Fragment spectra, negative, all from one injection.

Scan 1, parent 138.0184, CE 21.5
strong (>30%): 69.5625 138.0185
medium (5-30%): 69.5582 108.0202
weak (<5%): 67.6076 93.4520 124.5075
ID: Likely inorganic or metal-containing ion. A better scan would help confirm this. (p = 0.78). It comes off at 161 s.

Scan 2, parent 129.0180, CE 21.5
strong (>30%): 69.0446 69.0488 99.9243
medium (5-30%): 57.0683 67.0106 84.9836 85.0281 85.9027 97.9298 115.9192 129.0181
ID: Likely inorganic or metal-containing ion. A better scan would help confirm this. (p = 0.78) The spectrum may be mixed. It comes off at 156 s.

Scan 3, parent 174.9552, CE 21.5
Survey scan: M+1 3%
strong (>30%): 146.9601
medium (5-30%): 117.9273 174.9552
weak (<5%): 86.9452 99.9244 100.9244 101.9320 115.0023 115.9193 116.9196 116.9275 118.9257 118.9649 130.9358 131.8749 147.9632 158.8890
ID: Likely inorganic or metal-containing ion. (p = 0.80). It comes off at 156 s.

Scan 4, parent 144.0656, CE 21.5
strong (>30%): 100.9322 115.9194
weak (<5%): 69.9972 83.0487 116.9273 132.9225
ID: Likely inorganic or metal-containing ion. (p = 0.80). It comes off at 155 s.

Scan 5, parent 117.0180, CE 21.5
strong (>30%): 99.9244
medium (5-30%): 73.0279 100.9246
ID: Likely inorganic or metal-containing ion. (p = 0.80) The spectrum may be mixed. It comes off at 155 s.

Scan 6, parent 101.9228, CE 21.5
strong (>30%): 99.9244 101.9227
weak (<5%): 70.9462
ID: Likely inorganic or metal-containing ion. A better scan would help confirm this. (p = 0.78) The spectrum may be mixed. It comes off at 162 s.

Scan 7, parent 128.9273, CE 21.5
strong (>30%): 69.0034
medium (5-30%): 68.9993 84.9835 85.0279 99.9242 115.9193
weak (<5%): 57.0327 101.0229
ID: Likely inorganic or metal-containing ion. A better scan would help confirm this. (p = 0.78) The spectrum may be mixed. It comes off at 158 s.

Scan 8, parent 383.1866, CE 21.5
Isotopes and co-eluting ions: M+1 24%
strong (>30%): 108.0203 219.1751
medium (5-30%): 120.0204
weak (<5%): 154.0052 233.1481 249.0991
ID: Tentative composition C23H27O5-. (p = 0.78). It comes off at 156 s.
Peak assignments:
219.1751 = C15H23O-

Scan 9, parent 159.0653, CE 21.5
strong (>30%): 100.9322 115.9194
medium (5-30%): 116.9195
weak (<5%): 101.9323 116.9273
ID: Likely inorganic or metal-containing ion. (p = 0.80) The spectrum may be mixed. It comes off at 160 s.

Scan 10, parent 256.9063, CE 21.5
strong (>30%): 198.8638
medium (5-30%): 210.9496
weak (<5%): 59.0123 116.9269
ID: Likely inorganic or metal-containing ion. A better scan would help confirm this. (p = 0.78). It comes off at 155 s.

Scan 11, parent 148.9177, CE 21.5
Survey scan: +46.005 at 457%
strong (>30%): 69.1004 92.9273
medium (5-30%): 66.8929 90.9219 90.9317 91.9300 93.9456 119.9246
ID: Likely inorganic or metal-containing ion. A better scan would help confirm this. (p = 0.78). It comes off at 161 s.

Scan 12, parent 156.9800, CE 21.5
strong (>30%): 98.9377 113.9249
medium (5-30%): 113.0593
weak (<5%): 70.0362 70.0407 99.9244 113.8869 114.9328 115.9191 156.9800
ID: Likely inorganic or metal-containing ion. (p = 0.80). It comes off at 162 s.

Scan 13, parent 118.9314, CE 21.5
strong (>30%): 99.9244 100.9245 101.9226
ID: Likely inorganic or metal-containing ion. (p = 0.80) The spectrum may be mixed. It comes off at 157 s.

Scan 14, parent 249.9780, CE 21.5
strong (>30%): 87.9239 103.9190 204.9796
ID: Likely inorganic or metal-containing ion. A better scan would help confirm this. (p = 0.78) The spectrum may be mixed. It comes off at 163 s.

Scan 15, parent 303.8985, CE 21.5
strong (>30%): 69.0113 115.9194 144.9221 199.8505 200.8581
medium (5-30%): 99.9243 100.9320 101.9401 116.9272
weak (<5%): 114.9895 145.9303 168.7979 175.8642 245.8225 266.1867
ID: Likely inorganic or metal-containing ion. (p = 0.80). It comes off at 159 s.

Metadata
Source: Solanum lycopersicum
MS platform: Thermo Q Exactive Plus Orbitrap
Sample: strain: Moneymaker; method: C30 reversed phase, negative mode; material: roots; extract: isopropanol/chloroform/methanol lipid extraction; treatment: hypoxia (48 h waterlogging); chromatography: Reversed phase; Thermo Accucore C30 (150 x 2.1mm,2.6um)
Project: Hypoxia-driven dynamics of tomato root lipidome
